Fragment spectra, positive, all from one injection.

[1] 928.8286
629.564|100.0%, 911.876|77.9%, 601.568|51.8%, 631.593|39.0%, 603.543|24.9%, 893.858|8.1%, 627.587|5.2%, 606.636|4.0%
Tentative composition C59H110NO6+. Retention time: 28.2 min.

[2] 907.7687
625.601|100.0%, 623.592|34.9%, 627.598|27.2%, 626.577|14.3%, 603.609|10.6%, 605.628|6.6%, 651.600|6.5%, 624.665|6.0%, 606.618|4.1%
Composition C57H104NaO6+; not identified further. A better scan would help confirm this. Retention time: 28.2 min.

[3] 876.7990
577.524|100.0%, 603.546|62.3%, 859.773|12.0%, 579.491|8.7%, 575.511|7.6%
Composition C55H106NO6+; not identified further. A better scan would help confirm this. Retention time: 28.2 min.

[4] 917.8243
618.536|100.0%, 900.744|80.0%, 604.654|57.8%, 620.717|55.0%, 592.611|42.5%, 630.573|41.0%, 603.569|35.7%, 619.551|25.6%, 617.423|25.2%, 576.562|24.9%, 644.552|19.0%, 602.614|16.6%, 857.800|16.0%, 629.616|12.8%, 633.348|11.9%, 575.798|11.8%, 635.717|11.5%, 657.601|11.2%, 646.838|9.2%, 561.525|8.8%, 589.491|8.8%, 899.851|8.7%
Tentative composition C57H109N2O6+. Another ion of the same compound would help confirm this. Retention time: 28.2 min.

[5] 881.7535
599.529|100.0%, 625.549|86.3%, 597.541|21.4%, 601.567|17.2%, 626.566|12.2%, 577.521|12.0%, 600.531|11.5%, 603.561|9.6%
Composition C55H102NaO6+; not identified further. A better scan would help confirm this. Retention time: 28.2 min.

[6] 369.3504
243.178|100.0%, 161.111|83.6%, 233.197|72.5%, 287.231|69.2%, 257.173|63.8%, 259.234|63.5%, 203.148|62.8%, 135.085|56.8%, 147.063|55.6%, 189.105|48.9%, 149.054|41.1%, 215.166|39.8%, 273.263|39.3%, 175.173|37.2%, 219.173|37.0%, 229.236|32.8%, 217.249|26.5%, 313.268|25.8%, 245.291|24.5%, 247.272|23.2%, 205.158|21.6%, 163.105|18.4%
Tentative composition C27H45+. A better scan would help confirm this. Some main peaks are unassigned, so the spectrum may be mixed. Retention time: 28.3 min.

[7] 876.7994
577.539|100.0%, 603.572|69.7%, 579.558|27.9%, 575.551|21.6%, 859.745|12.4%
Tentative composition C55H106NO6+. A better scan would help confirm this. Retention time: 28.3 min.

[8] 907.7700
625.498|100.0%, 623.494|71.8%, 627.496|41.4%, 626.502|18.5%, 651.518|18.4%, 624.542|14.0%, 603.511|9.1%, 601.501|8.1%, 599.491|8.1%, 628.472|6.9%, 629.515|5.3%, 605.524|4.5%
Composition C54H103N2O8+; not identified further. A better scan would help confirm this. Retention time: 28.3 min.

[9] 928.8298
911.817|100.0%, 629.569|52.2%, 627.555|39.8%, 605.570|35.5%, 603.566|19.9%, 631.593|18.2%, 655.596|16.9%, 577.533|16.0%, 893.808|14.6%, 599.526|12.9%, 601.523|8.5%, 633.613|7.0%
Tentative composition C59H110NO6+. Retention time: 28.3 min.

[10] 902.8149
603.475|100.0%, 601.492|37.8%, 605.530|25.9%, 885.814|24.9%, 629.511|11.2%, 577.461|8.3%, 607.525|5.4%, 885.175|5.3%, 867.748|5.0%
Composition C57H108NO6+; not identified further. Some main peaks are unassigned, so the spectrum may be mixed. Retention time: 28.4 min.

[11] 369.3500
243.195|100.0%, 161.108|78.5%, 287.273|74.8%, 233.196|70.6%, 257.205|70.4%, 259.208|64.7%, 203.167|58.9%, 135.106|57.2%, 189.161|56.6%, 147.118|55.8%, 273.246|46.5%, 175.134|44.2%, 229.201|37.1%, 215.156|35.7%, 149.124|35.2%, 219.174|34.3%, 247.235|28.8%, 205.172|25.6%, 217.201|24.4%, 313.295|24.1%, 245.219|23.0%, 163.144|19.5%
Tentative composition C27H45+. A better scan would help confirm this. Some main peaks are unassigned, so the spectrum may be mixed. Retention time: 28.4 min.

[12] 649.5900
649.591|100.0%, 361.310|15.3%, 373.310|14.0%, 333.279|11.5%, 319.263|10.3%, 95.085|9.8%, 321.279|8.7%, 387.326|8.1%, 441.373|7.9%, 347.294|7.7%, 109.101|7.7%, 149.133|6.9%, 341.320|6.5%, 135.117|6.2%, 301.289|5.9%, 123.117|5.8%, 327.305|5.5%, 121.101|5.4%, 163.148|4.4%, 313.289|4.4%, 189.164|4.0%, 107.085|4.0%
Tentative composition C45H77O2+. (p = 0.77). Retention time: 28.4 min.
Peaks:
- m/z 95.085 C7H11+
- m/z 107.085 C8H11+
- m/z 109.101 C8H13+
- m/z 121.101 C9H13+
- m/z 123.117 C9H15+
- m/z 135.117 C10H15+
- m/z 149.133 C11H17+
- m/z 163.148 C12H19+
- m/z 189.164 C14H21+
- m/z 301.289 C22H37+
- m/z 313.289 C23H37+
- m/z 319.263 C21H35O2+
- m/z 321.279 C21H37O2+
- m/z 327.305 C24H39+
- m/z 333.279 C22H37O2+
- m/z 341.320 C25H41+
- m/z 347.294 C23H39O2+
- m/z 361.310 C24H41O2+
- m/z 373.310 C25H41O2+
- m/z 387.326 C26H43O2+
- m/z 441.373 C30H49O2+
- m/z 649.591 C45H77O2+ (precursor)

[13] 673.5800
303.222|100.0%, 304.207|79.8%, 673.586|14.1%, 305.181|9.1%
Tentative composition C45H76NaO2+. The selected precursor is its M+2 isotope peak. Retention time: 28.5 min.

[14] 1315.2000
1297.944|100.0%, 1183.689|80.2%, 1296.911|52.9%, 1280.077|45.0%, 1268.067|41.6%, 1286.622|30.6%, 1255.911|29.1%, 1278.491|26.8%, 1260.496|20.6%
Tentative composition C90H156NO4+. Another ion of the same compound would help confirm this. Retention time: 28.6 min.

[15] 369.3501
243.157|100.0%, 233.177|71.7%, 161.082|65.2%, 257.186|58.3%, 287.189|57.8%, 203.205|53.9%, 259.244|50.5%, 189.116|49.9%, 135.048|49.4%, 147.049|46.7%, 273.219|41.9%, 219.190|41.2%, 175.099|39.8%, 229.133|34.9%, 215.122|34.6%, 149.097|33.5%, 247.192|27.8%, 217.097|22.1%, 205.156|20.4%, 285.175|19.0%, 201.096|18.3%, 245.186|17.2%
Composition C27H45+; not identified further. A better scan would help confirm this. Some main peaks are unassigned, so the spectrum may be mixed. Retention time: 28.6 min.

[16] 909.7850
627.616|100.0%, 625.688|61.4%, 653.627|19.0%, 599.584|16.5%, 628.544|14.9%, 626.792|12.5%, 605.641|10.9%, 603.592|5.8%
Composition C57H106NaO6+; not identified further. A better scan would help confirm this. Retention time: 28.6 min.

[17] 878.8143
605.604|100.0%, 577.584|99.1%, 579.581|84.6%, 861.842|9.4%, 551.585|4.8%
Composition C55H108NO6+; not identified further. A better scan would help confirm this. Retention time: 28.6 min.

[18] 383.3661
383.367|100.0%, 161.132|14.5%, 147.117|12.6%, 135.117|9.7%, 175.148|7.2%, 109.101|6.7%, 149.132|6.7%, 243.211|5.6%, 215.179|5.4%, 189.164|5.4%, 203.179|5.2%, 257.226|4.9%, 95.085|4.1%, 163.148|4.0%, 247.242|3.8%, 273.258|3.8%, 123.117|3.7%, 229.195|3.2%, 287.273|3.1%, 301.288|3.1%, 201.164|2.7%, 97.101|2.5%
Composition C28H47+; not identified further. Class: Steroids and steroid derivatives. (p = 1.00). Retention time: 28.7 min.
Peaks:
- m/z 95.085 C7H11+
- m/z 97.101 C7H13+
- m/z 109.101 C8H13+
- m/z 123.117 C9H15+
- m/z 135.117 C10H15+
- m/z 147.117 C11H15+
- m/z 149.132 C11H17+
- m/z 161.132 C12H17+
- m/z 163.148 C12H19+
- m/z 175.148 C13H19+
- m/z 189.164 C14H21+
- m/z 201.164 C15H21+
- m/z 203.179 C15H23+
- m/z 215.179 C16H23+
- m/z 229.195 C17H25+
- m/z 243.211 C18H27+
- m/z 247.242 C18H31+
- m/z 257.226 C19H29+
- m/z 273.258 C20H33+
- m/z 287.273 C21H35+ (loss of C7H12)
- m/z 301.288 C22H37+ (loss of C6H10)
- m/z 383.367 C28H47+ (precursor)
Ranked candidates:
- 30% Campesterol, CC(C)C(C)CCC(C)C1CCC2C3CC=C4CC(O)CCC4(C)C3CCC12C as [M+H-H2O]+
- 4% 6alpha-hydroxycampestanol, CC(C)C(C)CCC(C)C1CCC2C3CC(O)C4CC(O)CCC4(C)C3CCC12C as [M+H-2H2O]+
- 66% something else

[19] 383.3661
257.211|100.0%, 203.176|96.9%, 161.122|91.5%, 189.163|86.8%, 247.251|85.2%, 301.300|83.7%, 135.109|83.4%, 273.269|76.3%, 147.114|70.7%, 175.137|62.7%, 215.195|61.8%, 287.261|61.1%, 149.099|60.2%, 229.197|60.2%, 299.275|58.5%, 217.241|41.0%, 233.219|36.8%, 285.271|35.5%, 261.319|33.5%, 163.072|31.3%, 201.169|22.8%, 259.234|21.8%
Composition C28H47+; not identified further. A better scan would help confirm this. Some main peaks are unassigned, so the spectrum may be mixed. Retention time: 28.7 min.

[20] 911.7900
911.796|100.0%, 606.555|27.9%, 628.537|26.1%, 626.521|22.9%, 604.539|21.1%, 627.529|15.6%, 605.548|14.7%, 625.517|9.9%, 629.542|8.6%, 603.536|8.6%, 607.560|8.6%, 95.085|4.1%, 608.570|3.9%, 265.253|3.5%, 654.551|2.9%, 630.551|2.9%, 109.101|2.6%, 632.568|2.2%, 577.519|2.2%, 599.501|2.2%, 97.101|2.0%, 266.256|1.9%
Tentative composition C57H106NaO6+. The selected precursor is its M+2 isotope peak. Retention time: 28.7 min.

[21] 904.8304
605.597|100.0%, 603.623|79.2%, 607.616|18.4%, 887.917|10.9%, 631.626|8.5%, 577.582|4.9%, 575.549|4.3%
Tentative composition C57H110NO6+. Retention time: 28.7 min.

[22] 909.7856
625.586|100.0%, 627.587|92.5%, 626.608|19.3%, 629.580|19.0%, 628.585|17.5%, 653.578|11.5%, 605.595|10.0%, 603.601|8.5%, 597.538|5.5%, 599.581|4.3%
Composition C57H106NaO6+; not identified further. A better scan would help confirm this. Retention time: 28.7 min.

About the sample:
Species: Homo sapiens
Mass spectrometer: LTQ Velos ETD
Clinical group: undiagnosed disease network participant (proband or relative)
Material: blood plasma
Method: LC-MS/MS lipidomics positive mode
Project: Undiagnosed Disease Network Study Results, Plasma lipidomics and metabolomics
